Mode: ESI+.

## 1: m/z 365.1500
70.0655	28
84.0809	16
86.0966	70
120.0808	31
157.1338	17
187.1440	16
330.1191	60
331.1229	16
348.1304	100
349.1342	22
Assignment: Low-mass fragments fit 120.0808 C8H10N+, 86.0966 C5H12N+, 84.0809 C5H10N+, 70.0655 C4H8N+. Commonly read as 120.0808 (phenylalanine immonium), 86.0966 (leucine or isoleucine immonium), 84.0809 (lysine or pipecolate immonium), though other structures fit. Formula: undetermined. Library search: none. Observed at 113 s.

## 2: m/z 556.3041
70.0655	55	C4H8N+
72.0811	32	C4H10N+
74.0603	14	C3H8NO+
86.0965	12	C5H12N+
116.0705	15	C5H10NO2+
200.1389	12	C9H18N3O2+
209.0923	15	C10H13N2O3+
213.1234	100	C10H17N2O3+
227.1028	13
230.1136	23
Assignment: C24H42N7O8+; most likely C24H41N7O8 as [M+H]+. No structure assigned. A better scan would help confirm this. Estimated probability 0.85. Observed at 114 s.
Ranked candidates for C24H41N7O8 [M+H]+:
  CCC(C)C(NC(=O)C(N)CC(N)=O)C(=O)NC(C(=O)N1CCCC1C(=O)NC(CC(N)=O)C(=O)O)C(C)C (in silico), p=0.09
  CC(C)CC(NC(=O)C(N)CC(N)=O)C(=O)NC(C(=O)N1CCCC1C(=O)NC(CC(N)=O)C(=O)O)C(C)C (in silico), p=0.03
  none of these, p=0.88

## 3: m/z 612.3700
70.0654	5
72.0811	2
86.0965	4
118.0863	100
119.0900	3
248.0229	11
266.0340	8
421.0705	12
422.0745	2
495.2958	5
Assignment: Low-mass fragments fit 118.0863 C5H12NO2+, 70.0654 C4H8N+. Formula: undetermined. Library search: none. Observed at 125 s.

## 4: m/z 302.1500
70.0655	53	C4H8N+
84.0810	23	C5H10N+
86.0965	60	C5H12N+
116.0706	32	C5H10NO2+
132.0808	24	C9H10N+
142.1228	25	C8H16NO+
143.1178	49	C7H15N2O+
159.0918	100	C10H11N2+
170.0601	32	C11H8NO+
285.1232	56	C16H17N2O3+
Assignment: Likely trp-pro, NC(Cc1c[nH]c2ccccc12)C(=O)N1CCCC1C(=O)O or a close isomer (C16H19N3O3, [M+H]+). Class: Carboxylic acids and derivatives. Estimated probability 0.78. Observed at 127 s.
Ranked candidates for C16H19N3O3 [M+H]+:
  trp-pro, NC(Cc1c[nH]c2ccccc12)C(=O)N1CCCC1C(=O)O, p=0.78
  none of these, p=0.22

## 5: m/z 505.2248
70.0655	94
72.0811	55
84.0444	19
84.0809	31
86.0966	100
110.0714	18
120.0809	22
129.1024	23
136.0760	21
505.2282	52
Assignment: Low-mass fragments fit 120.0809 C8H10N+, 86.0966 C5H12N+, 84.0809 C5H10N+, 84.0444 C4H6NO+, 72.0811 C4H10N+, 70.0655 C4H8N+. Commonly read as 120.0809 (phenylalanine immonium), 86.0966 (leucine or isoleucine immonium), 84.0809 (lysine or pipecolate immonium), though other structures fit. Ranked ion formulas (unconfirmed): C18H37N2O14+ (score 0.12, explains 92%). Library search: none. Observed at 128 s.

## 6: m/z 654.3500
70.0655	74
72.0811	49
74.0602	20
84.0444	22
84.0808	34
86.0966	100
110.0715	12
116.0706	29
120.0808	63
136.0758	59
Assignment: Low-mass fragments fit 120.0808 C8H10N+, 116.0706 C5H10NO2+, 86.0966 C5H12N+, 84.0808 C5H10N+, 84.0444 C4H6NO+, 74.0602 C3H8NO+, 72.0811 C4H10N+, 70.0655 C4H8N+. Commonly read as 120.0808 (phenylalanine immonium), 86.0966 (leucine or isoleucine immonium), 84.0808 (lysine or pipecolate immonium), though other structures fit. Formula: undetermined. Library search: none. Observed at 131 s.

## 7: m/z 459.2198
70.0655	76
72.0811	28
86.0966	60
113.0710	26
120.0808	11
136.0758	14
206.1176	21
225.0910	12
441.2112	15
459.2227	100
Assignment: Neutral losses: H2O to 441.2112. Low-mass fragments fit 120.0808 C8H10N+, 113.0710 C5H9N2O+, 86.0966 C5H12N+, 72.0811 C4H10N+, 70.0655 C4H8N+. Commonly read as 86.0966 (leucine or isoleucine immonium), 70.0655 (proline immonium), though other structures fit. Ranked ion formulas (unconfirmed): C18H31N6O8+ (score 0.18, explains 93%). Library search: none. Observed at 132 s.

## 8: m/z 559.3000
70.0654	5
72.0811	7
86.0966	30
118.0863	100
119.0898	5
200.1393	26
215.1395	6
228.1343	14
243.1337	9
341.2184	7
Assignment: Low-mass fragments fit 118.0863 C5H12NO2+, 86.0966 C5H12N+, 72.0811 C4H10N+, 70.0654 C4H8N+. Commonly read as 86.0966 (leucine or isoleucine immonium), though other structures fit. Formula: undetermined. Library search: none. Observed at 137 s.

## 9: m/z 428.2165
70.0655	50	C4H8N+
72.0811	71	C4H10N+
84.0809	20	C5H10N+
86.0966	55	C5H12N+
110.0715	11	C5H8N3+
116.0707	20	C5H10NO2+
120.0808	100	C8H10N+
215.1387	16	C10H19N2O3+
219.1493	46	C13H19N2O+
247.1437	15	C14H19N2O2+
Assignment: [M+H]+ of C23H29N3O5; a weak lead is Val-Phe-Tyr, CC(C)C(N)C(=O)NC(Cc1ccccc1)C(=O)NC(Cc1ccc(O)cc1)C(=O)O or something close to it. Class: Polypeptides. Estimated probability 0.63. Observed at 137 s.
Ranked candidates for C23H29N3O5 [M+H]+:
  Val-Phe-Tyr, CC(C)C(N)C(=O)NC(Cc1ccccc1)C(=O)NC(Cc1ccc(O)cc1)C(=O)O, p=0.63
  Phe-Val-Tyr, CC(C)C(NC(=O)C(N)Cc1ccccc1)C(=O)NC(Cc1ccc(O)cc1)C(=O)O, p=0.09
  none of these, p=0.28

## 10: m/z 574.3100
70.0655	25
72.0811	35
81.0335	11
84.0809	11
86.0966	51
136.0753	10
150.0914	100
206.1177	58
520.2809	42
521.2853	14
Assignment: Neutral losses: 3 H2O to 520.2809. Low-mass fragments fit 86.0966 C5H12N+, 84.0809 C5H10N+, 72.0811 C4H10N+, 70.0655 C4H8N+. Commonly read as 86.0966 (leucine or isoleucine immonium), 70.0655 (proline immonium), though other structures fit. Formula: undetermined. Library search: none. Observed at 139 s.

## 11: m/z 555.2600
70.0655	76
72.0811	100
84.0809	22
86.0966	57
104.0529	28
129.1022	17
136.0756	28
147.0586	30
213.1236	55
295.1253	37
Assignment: Low-mass fragments fit 86.0966 C5H12N+, 84.0809 C5H10N+, 72.0811 C4H10N+, 70.0655 C4H8N+. Commonly read as 86.0966 (leucine or isoleucine immonium), 84.0809 (lysine or pipecolate immonium), 70.0655 (proline immonium), though other structures fit. Formula: undetermined. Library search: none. Observed at 140 s.

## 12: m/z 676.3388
56.0500	24	C3H6N+
72.0811	19	C4H10N+
86.0966	76	C5H12N+
104.0529	100	C4H10NS+
179.0556	19
201.0694	19
229.0639	25
244.0927	31
246.0905	69
375.1338	57
Assignment: Ion formula probably C28H50N7O10S+. A better scan would help confirm this. Estimated probability 0.74. Observed at 144 s.

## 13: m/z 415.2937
70.0655	15	C4H8N+
72.0811	97	C4H10N+
84.0810	10	C5H10N+
86.0966	100	C5H12N+
120.0445	13	C7H6NO+
157.1337	72	C8H17N2O+
185.1286	61	C9H17N2O2+
185.1644	12	C10H21N2O+
231.1706	48	C11H23N2O3+
284.1968	13	C14H26N3O3+
Assignment: C20H39N4O5+; most likely C20H38N4O5 as [M+H]+. No structure assigned. Class: Polypeptides. A better scan would help confirm this. Estimated probability 0.89. Observed at 152 s.

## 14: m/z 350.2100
84.0810	12	C5H10N+
86.0966	100	C5H12N+
120.0808	82	C8H10N+
132.1018	9	C6H14NO2+
157.1337	88	C8H17N2O+
166.0863	18	C9H12NO2+
185.1286	26	C9H17N2O2+
191.1179	22	C11H15N2O+
203.1396	8	C9H19N2O3+
219.1132	13	C12H15N2O2+
Assignment: C18H28N3O4+; most likely C18H27N3O4 as [M+H]+. No structure assigned. A better scan would help confirm this. Estimated probability 0.73. Observed at 152 s.

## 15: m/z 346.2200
70.0655	26	C4H8N+
85.0286	91	C4H5O2+
86.0966	51	C5H12N+
120.0809	22	C8H10N+
139.1116	26	C9H15O+
241.1434	59	C13H21O4+
273.1849	31
311.1029	33
329.1130	55
346.2224	100	precursor
Assignment: C17H32NO6+; most likely C17H31NO6 as [M+H]+. No structure assigned. Class: Fatty Acyls. Estimated probability 0.89. Observed at 154 s.

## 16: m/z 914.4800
70.0654	43	C4H8N+
72.0811	20	C4H10N+
86.0966	100	C5H12N+
88.0397	10	C3H6NO2+
171.1133	11	C8H15N2O2+
217.1198	23
227.1759	19	C12H23N2O2+
284.0863	10
286.1382	9
302.0994	23
Assignment: Ion formula probably C40H68N9O15+. A better scan would help confirm this. Estimated probability 0.76. Observed at 159 s.

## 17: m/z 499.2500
70.0654	52	C4H8N+
72.0811	52	C4H10N+
84.0810	26	C5H10N+
86.0966	100	C5H12N+
110.0715	22	C5H8N3+
120.0808	88	C8H10N+
136.0759	25	C8H10NO+
140.0683	31	C5H11NNaO2+
156.0774	20
499.2518	42	precursor
Assignment: Ion formula probably C24H36N4NaO6+. Another ion of the same compound would help confirm this. Estimated probability 0.65. Observed at 160 s.

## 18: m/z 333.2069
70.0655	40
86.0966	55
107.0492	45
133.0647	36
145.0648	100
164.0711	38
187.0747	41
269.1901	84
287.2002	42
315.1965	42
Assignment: Probably not a sample metabolite as such: calcium adduct ion, CaC16H36NOCl+. Estimated probability 0.51. Observed at 163 s.

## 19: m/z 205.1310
81.0699	4	C6H9+
84.0808	4	C5H10N+
113.9636	10
139.9822	17
141.9783	6
147.0805	5
159.1168	4
178.1204	71	C9H17NNaO+
179.1233	5
205.1314	100	precursor
Assignment: Ion formula C10H18N2NaO+; adduct and structure open. A better scan would help confirm this. Estimated probability 0.93. Observed at 176 s.

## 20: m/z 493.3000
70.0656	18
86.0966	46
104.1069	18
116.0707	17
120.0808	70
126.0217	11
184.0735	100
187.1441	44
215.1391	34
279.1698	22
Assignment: Low-mass fragments fit 120.0808 C8H10N+, 116.0707 C5H10NO2+, 104.1069 C5H14NO+, 86.0966 C5H12N+, 70.0656 C4H8N+. Commonly read as 120.0808 (phenylalanine immonium), 104.1069 (choline), 70.0656 (proline immonium), though other structures fit. Ranked ion formulas (unconfirmed): C25H41N4O6+ (score 0.18, explains 100%). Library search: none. Observed at 180 s.

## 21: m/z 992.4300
70.0654	100	C4H8N+
72.0812	31	C4H10N+
86.0965	33	C5H12N+
126.0219	13	C2H8NO3S+
136.0757	63	C8H10NO+
148.0044	11
159.0919	31	C10H11N2+
188.0707	28
314.1498	33
462.2661	11
Assignment: Ion formula probably C46H62N11O12S+. Class: Polypeptides. Estimated probability 0.89. Observed at 190 s.

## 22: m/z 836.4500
70.0656	25	C4H8N+
72.0813	10	C4H10N+
86.0966	100	C5H12N+
98.9845	9
120.0809	54	C8H10N+
201.1234	88	C9H17N2O3+
229.1196	44
233.1658	24	C14H21N2O+
261.1592	23
344.1458	55
Assignment: Ion formula probably C38H62N9O12+. Estimated probability 0.59. Observed at 203 s.

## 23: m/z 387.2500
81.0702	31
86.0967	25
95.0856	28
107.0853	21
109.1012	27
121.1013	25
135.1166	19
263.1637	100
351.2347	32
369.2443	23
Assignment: Low-mass fragments fit 135.1166 C10H15+, 121.1013 C9H13+, 109.1012 C8H13+, 107.0853 C8H11+, 95.0856 C7H11+, 86.0967 C5H12N+, 81.0702 C6H9+. Commonly read as 86.0967 (leucine or isoleucine immonium), though other structures fit. Formula: undetermined. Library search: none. Observed at 206 s.

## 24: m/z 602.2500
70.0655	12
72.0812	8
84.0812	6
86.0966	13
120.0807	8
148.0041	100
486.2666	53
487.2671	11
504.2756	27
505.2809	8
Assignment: Neutral losses: H3PO4 to 504.2756. Low-mass fragments fit 120.0807 C8H10N+, 86.0966 C5H12N+, 84.0812 C5H10N+, 72.0812 C4H10N+, 70.0655 C4H8N+. Formula: undetermined. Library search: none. Observed at 210 s.

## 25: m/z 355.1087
81.0702	24	C6H9+
85.0286	34	C4H5O2+
93.0700	30	C7H9+
107.0857	27	C8H11+
135.1169	75	C10H15+
153.1277	25	C10H17O+
203.0706	25	C12H11O3+
244.0948	24
259.1187	86	C13H15N4O2+
305.0695	100	C13H13N4O3S+
Assignment: C14H19N4O5S+; most likely C14H18N4O5S as [M+H]+. No structure assigned. A better scan would help confirm this. Estimated probability 0.86. Observed at 212 s.

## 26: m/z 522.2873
72.0812	13	C4H10N+
81.0702	10	C6H9+
86.0967	19	C5H12N+
95.0857	9	C7H11+
107.0855	12	C8H11+
109.1015	10	C8H13+
133.1012	11	C10H13+
148.0040	100
159.1169	9	C12H15+
486.2653	21
Assignment: [M+Na]+ of C26H45NO6S; a weak lead is Taurochenodeoxycholic acid, CC(CCC(=O)NCCS(=O)(=O)O)C1CCC2C3C(O)CC4CC(O)CCC4(C)C3CCC12C or something close to it. Class: Steroids and steroid derivatives. Estimated probability 0.56. Observed at 213 s.
Ranked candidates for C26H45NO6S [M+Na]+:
  Taurodeoxycholic acid, CC(CCC(=O)NCCS(=O)(=O)O)C1CCC2C3CCC4CC(O)CCC4(C)C3CC(O)C12C, p=0.07
  Taurochenodeoxycholic acid, CC(CCC(=O)NCCS(=O)(=O)O)C1CCC2C3C(O)CC4CC(O)CCC4(C)C3CCC12C, p=0.03
  none of these, p=0.90

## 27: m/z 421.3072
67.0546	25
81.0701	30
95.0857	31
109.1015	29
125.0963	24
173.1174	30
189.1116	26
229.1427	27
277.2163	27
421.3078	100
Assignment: Low-mass fragments fit 109.1015 C8H13+, 95.0857 C7H11+, 81.0701 C6H9+, 67.0546 C5H7+. Ranked ion formulas (unconfirmed): C24H41N2O4+ (score 0.35, explains 91%). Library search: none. Observed at 216 s.

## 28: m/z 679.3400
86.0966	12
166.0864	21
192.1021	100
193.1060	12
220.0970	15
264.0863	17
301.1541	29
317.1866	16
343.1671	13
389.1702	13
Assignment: Low-mass fragments fit 86.0966 C5H12N+. Formula: undetermined. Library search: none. Observed at 219 s.

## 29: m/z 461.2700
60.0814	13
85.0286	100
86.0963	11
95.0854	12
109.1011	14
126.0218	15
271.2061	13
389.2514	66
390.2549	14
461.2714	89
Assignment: Low-mass fragments fit 109.1011 C8H13+, 95.0854 C7H11+, 86.0963 C5H12N+, 85.0286 C4H5O2+, 60.0814 C3H10N+. Commonly read as 85.0286 (the acylcarnitine marker), though other structures fit. Formula: undetermined. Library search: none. Observed at 221 s.

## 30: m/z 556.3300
95.0857	49	C7H11+
126.0220	100	C2H8NO3S+
159.1169	33	C12H15+
161.1327	33	C12H17+
253.1947	42	C19H25+
269.1900	43	C19H25O+
377.2842	73	C27H37O+
395.2950	49
502.2993	59	C29H44NO4S+
520.3098	61	C29H46NO5S+
Assignment: C29H50NO7S+; most likely C29H49NO7S as [M+H]+. No structure assigned. Class: Steroids and steroid derivatives. Estimated probability 0.85. Observed at 225 s.

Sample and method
Sample origin: Mus musculus
Instrument: Q Exactive
Preparation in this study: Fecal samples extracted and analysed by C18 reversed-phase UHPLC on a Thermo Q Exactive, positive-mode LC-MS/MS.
Material: feces
Time: day 4 of sleep disruption
Treatment: sleep disruption
Latitude and longitude as deposited: 42.06 N, 87.67 W
Strain: C57BL/6N
Medium: regular chow diet
Method: C18 RP UHPLC, Q Exactive, positive mode
Dataset: ONR MouseStudy
Accession: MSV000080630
